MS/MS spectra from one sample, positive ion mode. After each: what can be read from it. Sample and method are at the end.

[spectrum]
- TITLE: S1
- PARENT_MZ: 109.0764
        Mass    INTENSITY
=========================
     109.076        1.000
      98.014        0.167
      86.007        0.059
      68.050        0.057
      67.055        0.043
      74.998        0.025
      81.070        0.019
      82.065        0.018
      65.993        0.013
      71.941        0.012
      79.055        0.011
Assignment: Ion formula C6H9N2+; adduct and structure open. RT = 8.6 min

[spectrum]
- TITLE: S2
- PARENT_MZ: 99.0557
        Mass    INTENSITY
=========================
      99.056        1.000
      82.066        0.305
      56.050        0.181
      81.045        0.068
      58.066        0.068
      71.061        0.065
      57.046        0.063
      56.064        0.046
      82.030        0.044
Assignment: Ion C4H7N2O+, likely [M+H]+ of C4H6N2O; structure open. RT = 8.7 min.
Annotated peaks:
- 99.056: precursor
- 82.030: C4H4NO+ (NH3 lost)
- 81.045: C4H5N2+ (H2O lost)
- 71.061: C3H7N2+ (CO lost)
- 57.046: C2H5N2+ (C2H2O lost)
- 56.050: C3H6N+ (HNCO lost)

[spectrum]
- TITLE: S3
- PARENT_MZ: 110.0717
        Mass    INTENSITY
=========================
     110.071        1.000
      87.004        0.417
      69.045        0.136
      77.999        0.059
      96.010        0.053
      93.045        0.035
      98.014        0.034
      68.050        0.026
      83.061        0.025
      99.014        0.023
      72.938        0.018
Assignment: Ion formula probably C5H8N3+. RT = 8.7 min

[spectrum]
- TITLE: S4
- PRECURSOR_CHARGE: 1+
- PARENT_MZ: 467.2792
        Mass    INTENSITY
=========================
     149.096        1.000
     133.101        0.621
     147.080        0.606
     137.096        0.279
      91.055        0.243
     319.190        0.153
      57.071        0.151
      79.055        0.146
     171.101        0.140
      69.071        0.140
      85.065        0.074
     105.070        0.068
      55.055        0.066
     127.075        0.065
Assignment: Ion formula C29H39O5+; adduct and structure open. RT = 8.6 min.
Candidates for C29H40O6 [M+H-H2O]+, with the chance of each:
- 30% CCCc1ccc(C2OC(C(O)CO)C3OC(c4ccc(CCC)cc4)OC(CCC)C3O2)cc1
- 70% not listed
Annotated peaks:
- 319.190: C19H27O4+
- 171.101: C9H15O3+
- 149.096: C10H13O+
- 147.080: C10H11O+
- 137.096: C9H13O+
- 133.101: C10H13+
- 127.075: C7H11O2+
- 105.070: C8H9+
- 91.055: C7H7+
- 85.065: C5H9O+
- 79.055: C6H7+
- 69.071: C5H9+
- 57.071: C4H9+
- 55.055: C4H7+

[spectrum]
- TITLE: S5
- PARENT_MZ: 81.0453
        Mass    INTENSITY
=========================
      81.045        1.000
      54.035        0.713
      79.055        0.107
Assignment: Ion C4H5N2+, likely [M+H]+ of C4H4N2; structure open. RT = 8.7 min.
Candidates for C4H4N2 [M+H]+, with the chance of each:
- 22% Pyrazine, c1cnccn1
- 16% Pyrimidine, c1cncnc1
- 5% Pyridazine, c1ccnnc1
- 57% not listed
Annotated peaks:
- 81.045: precursor
- 54.035: C3H4N+ (HCN lost)

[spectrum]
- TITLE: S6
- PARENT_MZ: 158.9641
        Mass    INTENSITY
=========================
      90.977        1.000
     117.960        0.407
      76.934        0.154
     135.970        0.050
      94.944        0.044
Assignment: Likely inorganic or metal-containing ion. RT = 8.6 min

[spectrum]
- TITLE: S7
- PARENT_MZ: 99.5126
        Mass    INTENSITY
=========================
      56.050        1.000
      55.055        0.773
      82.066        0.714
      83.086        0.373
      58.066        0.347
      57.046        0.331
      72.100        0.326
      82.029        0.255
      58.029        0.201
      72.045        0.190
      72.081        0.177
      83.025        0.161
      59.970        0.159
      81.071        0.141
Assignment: No formula scored well. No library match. RT = 8.6 min

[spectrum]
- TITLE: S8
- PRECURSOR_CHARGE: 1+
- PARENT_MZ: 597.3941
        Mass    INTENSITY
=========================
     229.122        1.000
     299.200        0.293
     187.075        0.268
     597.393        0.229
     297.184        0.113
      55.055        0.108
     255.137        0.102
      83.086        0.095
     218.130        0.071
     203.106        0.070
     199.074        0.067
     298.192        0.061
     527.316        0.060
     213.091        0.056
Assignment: Ion formula probably C40H53O4+. RT = 8.6 min.
Annotated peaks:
- 597.393: precursor
- 527.316: C35H43O4+ (C5H10 lost)
- 299.200: C20H27O2+
- 229.122: C15H17O2+
- 213.091: C14H13O2+
- 187.075: C12H11O2+
- 83.086: C6H11+
- 55.055: C4H7+

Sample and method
Mass spectrometer: Q Exactive Plus
Material: backyard soil
Setting: city: Blue Springs
State: MO
Extract: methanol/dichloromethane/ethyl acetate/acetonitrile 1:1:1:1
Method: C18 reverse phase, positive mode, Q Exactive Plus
Dataset: Universtiy of Oklahoma USA soils 2019
